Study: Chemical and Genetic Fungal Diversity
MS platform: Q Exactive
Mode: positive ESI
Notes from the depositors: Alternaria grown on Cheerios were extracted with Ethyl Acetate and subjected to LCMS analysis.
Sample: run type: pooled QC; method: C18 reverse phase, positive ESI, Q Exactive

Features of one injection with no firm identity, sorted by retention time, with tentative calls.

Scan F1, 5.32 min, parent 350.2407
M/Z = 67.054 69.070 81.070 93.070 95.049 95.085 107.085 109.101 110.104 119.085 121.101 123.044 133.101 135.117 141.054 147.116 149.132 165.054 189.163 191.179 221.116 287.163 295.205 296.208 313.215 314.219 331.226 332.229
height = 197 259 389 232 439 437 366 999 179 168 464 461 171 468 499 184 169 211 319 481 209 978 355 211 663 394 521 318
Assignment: Neutral losses: 2 H2O to 314.219, 3 H2O to 296.208. Small ions: 149.132 C11H17+, 147.116 C11H15+, 141.054 C7H9O3+, 135.117 C10H15+, 133.101 C10H13+, 123.044 C7H7O2+, 121.101 C9H13+, 119.085 C9H11+, 109.101 C8H13+, 107.085 C8H11+, 95.085 C7H11+, 95.049 C6H7O+, 93.070 C7H9+, 81.070 C6H9+, 69.070 C5H9+, 67.054 C5H7+.

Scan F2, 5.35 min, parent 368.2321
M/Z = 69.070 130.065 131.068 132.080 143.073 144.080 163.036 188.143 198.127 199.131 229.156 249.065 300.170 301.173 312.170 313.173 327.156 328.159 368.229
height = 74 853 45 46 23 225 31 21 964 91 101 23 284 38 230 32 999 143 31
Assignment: C22H30N3O2+; most likely C22H29N3O2 as [M+H]+. No structure assigned.
Fragment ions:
368.229 = C22H30N3O2+ precursor
312.170 = C18H22N3O2+ loss of C4H8
300.170 = C17H22N3O2+ loss of C5H8
198.127 = C14H16N+ loss of C8H14N2O2
144.080 = C10H10N+
132.080 = C9H10N+
130.065 = C9H8N+
69.070 = C5H9+
Chance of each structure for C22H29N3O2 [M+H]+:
0.17 Brevicompanine B, C=CC(C)(C)C12CC3C(=O)NC(CC(C)C)C(=O)N3C1Nc1ccccc12
0.13 CC(C)=CCC12CC3C(=O)NC(CC(C)C)C(=O)N3C1Nc1ccccc12
0.06 CC(C)=CCc1[nH]c2ccccc2c1CC1NC(=O)C(CC(C)C)NC1=O
0.03 CC(C)=CCn1cc(CC2NC(=O)C(CC(C)C)NC2=O)c2ccccc21 (in silico)
0.61 other

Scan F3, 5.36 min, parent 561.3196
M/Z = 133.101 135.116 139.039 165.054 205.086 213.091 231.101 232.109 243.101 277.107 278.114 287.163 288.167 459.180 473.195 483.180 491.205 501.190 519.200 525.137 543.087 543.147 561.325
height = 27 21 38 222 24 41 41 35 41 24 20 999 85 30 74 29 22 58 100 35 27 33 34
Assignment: Tentative formulas, best first: C35H45O6+ (score 0.32, explains 58%).

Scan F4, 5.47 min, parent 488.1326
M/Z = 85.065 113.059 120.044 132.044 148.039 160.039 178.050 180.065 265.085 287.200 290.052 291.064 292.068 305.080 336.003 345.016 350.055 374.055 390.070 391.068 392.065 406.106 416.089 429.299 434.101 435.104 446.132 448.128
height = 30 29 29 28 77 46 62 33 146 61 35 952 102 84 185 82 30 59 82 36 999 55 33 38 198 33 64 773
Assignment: C27H22NO8+; most likely C27H21NO8 as [M+H]+. No structure assigned.

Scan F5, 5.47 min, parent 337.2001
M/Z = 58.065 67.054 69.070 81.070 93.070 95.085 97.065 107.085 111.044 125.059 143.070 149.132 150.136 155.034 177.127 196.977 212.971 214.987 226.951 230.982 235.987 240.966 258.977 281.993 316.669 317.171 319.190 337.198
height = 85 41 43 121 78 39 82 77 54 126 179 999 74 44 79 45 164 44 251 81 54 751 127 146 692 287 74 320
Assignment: Best ion formula, uncertain: C19H29O5+. A better scan would help confirm this. Much of the strong signal is not assigned to this ion.

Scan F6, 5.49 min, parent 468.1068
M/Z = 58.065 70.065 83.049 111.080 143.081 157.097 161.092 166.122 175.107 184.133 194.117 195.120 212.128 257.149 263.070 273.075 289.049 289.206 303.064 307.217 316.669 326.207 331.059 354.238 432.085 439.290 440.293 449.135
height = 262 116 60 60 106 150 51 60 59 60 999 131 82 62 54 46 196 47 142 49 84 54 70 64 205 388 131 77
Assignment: C27H18NO7+; most likely C27H17NO7 as [M+H]+. No structure assigned.

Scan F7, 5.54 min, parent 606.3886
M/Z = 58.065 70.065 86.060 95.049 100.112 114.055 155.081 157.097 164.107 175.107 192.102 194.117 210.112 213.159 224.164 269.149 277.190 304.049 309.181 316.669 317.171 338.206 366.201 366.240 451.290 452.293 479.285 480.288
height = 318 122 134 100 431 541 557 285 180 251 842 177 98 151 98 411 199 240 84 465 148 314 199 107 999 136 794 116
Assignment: Small ions: 164.107 C10H14NO+, 157.097 C7H13N2O2+, 155.081 C7H11N2O2+, 114.055 C5H8NO2+, 100.112 C6H14N+, 95.049 C6H7O+, 86.060 C4H8NO+, 70.065 C4H8N+, 58.065 C3H8N+.

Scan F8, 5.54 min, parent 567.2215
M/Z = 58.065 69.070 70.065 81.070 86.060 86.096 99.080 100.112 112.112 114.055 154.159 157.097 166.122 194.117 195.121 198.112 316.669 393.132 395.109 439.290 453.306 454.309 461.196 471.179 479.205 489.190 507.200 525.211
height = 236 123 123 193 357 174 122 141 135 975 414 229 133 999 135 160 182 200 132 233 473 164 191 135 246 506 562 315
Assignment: Neutral losses: C2H2O to 525.211, C2H4O2 to 507.200. Small ions: 166.122 C10H16NO+, 157.097 C7H13N2O2+, 154.159 C10H20N+, 114.055 C5H8NO2+, 112.112 C7H14N+, 100.112 C6H14N+, 99.080 C6H11O+, 86.096 C5H12N+, 86.060 C4H8NO+, 81.070 C6H9+, 70.065 C4H8N+, 69.070 C5H9+, 58.065 C3H8N+. Often a marker: 86.096 (leucine or isoleucine immonium); isomers are possible. Tentative formulas, best first: C24H35N6O8S+ (score 0.09, explains 82%).

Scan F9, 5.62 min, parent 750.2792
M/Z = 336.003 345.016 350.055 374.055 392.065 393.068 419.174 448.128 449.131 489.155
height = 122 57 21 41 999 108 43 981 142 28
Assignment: Tentative formulas, best first: C32H48NO19+ (score 0.86, explains 92%). The first would be C32H44O19 as [M+NH4]+. Assuming C32H48NO19+: fragment formulas: 448.128 C14H26NO15+, 419.174 C15H31O13+, 392.065 C10H18NO15+, 374.055 C10H16NO14+, 336.003 C6H10NO15+.

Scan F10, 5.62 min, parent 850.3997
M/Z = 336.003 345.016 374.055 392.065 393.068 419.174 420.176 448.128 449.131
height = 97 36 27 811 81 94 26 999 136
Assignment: Best ion formula, uncertain: C46H60NO14+. This ion alone may not settle the call.

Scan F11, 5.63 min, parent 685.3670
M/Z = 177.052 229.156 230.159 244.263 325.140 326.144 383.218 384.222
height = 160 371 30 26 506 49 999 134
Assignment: Unassigned.

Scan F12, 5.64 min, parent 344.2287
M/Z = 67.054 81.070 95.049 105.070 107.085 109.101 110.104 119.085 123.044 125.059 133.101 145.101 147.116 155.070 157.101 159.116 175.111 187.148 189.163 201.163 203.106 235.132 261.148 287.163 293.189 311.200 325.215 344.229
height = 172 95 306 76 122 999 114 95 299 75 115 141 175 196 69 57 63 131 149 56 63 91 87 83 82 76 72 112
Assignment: Best ion formula, uncertain: C22H31O3+. The selected precursor is its M+1 isotope peak.

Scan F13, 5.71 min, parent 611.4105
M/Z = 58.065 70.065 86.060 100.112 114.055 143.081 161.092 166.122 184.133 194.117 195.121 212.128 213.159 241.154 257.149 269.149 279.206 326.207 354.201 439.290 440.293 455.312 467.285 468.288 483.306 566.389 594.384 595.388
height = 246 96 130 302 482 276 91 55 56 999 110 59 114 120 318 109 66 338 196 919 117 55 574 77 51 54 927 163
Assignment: C30H55N6O7+; most likely C30H51N5O7 as [M+NH4]+. No structure assigned. Likely class: Peptidomimetics.
Fragment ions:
594.384 = C30H52N5O7+ loss of NH3
566.389 = C29H52N5O6+ loss of CH3NO
483.306 = C25H43N2O7+ loss of C5H12N4
467.285 = C23H39N4O6+ loss of C7H16N2O
455.312 = C24H43N2O6+ loss of C6H12N4O
439.290 = C22H39N4O5+ loss of C8H16N2O2
354.201 = C17H28N3O5+
326.207 = C16H28N3O4+
279.206 = C16H27N2O2+
269.149 = C13H21N2O4+
257.149 = C12H21N2O4+
241.154 = C12H21N2O3+
213.159 = C11H21N2O2+
212.128 = C11H18NO3+
194.117 = C11H16NO2+
184.133 = C10H18NO2+
166.122 = C10H16NO+
161.092 = C6H13N2O3+
143.081 = C6H11N2O2+
114.055 = C5H8NO2+
100.112 = C6H14N+
86.060 = C4H8NO+
70.065 = C4H8N+
58.065 = C3H8N+

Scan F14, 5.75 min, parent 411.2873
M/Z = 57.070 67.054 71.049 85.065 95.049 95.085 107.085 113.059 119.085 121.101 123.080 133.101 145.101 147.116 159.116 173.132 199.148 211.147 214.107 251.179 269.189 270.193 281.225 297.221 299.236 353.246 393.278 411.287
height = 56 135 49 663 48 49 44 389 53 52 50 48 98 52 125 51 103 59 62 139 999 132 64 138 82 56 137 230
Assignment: Best ion formula, uncertain: C27H39O3+. This ion alone may not settle the call.
Fragment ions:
411.287 = C27H39O3+ precursor
393.278 = C27H37O2+ loss of H2O
353.246 = C24H33O2+ loss of C3H6O
299.236 = C21H31O+ loss of C6H8O2
297.221 = C21H29O+ loss of C6H10O2
281.225 = C21H29+ loss of C6H10O3
269.189 = C19H25O+ loss of C8H14O2
251.179 = C19H23+ loss of C8H16O3
211.147 = C16H19+
199.148 = C15H19+
173.132 = C13H17+
159.116 = C12H15+
147.116 = C11H15+
145.101 = C11H13+
133.101 = C10H13+
123.080 = C8H11O+
121.101 = C9H13+
119.085 = C9H11+
113.059 = C6H9O2+
107.085 = C8H11+
95.085 = C7H11+
95.049 = C6H7O+
85.065 = C5H9O+
71.049 = C4H7O+
67.054 = C5H7+
57.070 = C4H9+

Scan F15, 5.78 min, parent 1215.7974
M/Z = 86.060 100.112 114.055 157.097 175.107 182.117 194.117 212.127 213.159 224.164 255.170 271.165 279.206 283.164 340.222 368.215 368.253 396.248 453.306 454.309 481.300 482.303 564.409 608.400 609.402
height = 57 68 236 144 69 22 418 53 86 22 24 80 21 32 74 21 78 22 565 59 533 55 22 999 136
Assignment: Composition C62H107N10O14+; not identified further. Likely class: Peptidomimetics.
Fragment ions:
368.253 = C19H34N3O4+
340.222 = C17H30N3O4+
271.165 = C13H23N2O4+
213.159 = C11H21N2O2+
212.127 = C11H18NO3+
194.117 = C11H16NO2+
175.107 = C7H15N2O3+
157.097 = C7H13N2O2+
114.055 = C5H8NO2+
100.112 = C6H14N+
86.060 = C4H8NO+

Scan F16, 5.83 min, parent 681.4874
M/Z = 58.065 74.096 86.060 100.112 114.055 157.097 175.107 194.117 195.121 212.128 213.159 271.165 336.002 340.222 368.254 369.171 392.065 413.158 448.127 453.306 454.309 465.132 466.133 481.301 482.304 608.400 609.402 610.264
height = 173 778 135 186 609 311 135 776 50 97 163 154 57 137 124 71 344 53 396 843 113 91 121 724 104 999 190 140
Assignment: Best ion formula, uncertain: C35H65N6O7+.
Fragment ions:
608.400 = C31H54N5O7+ loss of C4H11N
481.301 = C24H41N4O6+
453.306 = C23H41N4O5+
369.171 = C23H21N4O+
368.254 = C19H34N3O4+
340.222 = C17H30N3O4+
271.165 = C13H23N2O4+
213.159 = C11H21N2O2+
212.128 = C11H18NO3+
194.117 = C11H16NO2+
175.107 = C7H15N2O3+
157.097 = C7H13N2O2+
114.055 = C5H8NO2+
100.112 = C6H14N+
86.060 = C4H8NO+
74.096 = C4H12N+
58.065 = C3H8N+

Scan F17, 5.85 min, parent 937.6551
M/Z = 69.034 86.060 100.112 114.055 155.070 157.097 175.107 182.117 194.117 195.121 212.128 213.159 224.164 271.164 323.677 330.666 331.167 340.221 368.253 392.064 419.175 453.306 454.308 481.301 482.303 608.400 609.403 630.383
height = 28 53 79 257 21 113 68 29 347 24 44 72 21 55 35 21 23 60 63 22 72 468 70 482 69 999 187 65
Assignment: Small ions: 157.097 C7H13N2O2+, 114.055 C5H8NO2+, 100.112 C6H14N+, 86.060 C4H8NO+.

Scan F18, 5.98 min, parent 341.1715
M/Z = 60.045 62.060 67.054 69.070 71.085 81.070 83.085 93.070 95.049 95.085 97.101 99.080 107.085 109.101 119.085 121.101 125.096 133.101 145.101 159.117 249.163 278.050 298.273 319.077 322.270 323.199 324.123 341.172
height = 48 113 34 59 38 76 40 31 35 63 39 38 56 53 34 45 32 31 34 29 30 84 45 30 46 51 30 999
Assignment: C19H26NaO4+; most likely C19H26O4 as [M+Na]+. No structure assigned.
Fragment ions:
341.172 = C19H26NaO4+ precursor
249.163 = C19H21+ loss of H5NaO4
159.117 = C12H15+ loss of C7H11NaO4
145.101 = C11H13+ loss of C8H13NaO4
133.101 = C10H13+
125.096 = C8H13O+
121.101 = C9H13+
119.085 = C9H11+
109.101 = C8H13+
107.085 = C8H11+
99.080 = C6H11O+
97.101 = C7H13+
95.085 = C7H11+
95.049 = C6H7O+
93.070 = C7H9+
83.085 = C6H11+
81.070 = C6H9+
71.085 = C5H11+
69.070 = C5H9+
67.054 = C5H7+

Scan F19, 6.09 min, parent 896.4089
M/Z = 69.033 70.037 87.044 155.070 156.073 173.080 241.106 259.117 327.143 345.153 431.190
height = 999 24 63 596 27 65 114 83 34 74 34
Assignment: [M+NH4]+ of C40H62O21, probably CC(O)CC(=O)OC(C)CC(=O)OC(C)CC(=O)OC(C)CC(=O)OC(C)CC(=O)OC(C)CC(=O)OC(C)CC(=O)OC(C)CC(=O)OC(C)CC(=O)OC(C)CC(=O)O. Likely class: Carboxylic acids and derivatives.
Fragment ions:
345.153 = C16H25O8+
259.117 = C12H19O6+
241.106 = C12H17O5+
173.080 = C8H13O4+
155.070 = C8H11O3+
87.044 = C4H7O2+
69.033 = C4H5O+
Chance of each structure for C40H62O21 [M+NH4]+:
0.74 CC(O)CC(=O)OC(C)CC(=O)OC(C)CC(=O)OC(C)CC(=O)OC(C)CC(=O)OC(C)CC(=O)OC(C)CC(=O)OC(C)CC(=O)OC(C)CC(=O)OC(C)CC(=O)O
0.26 other
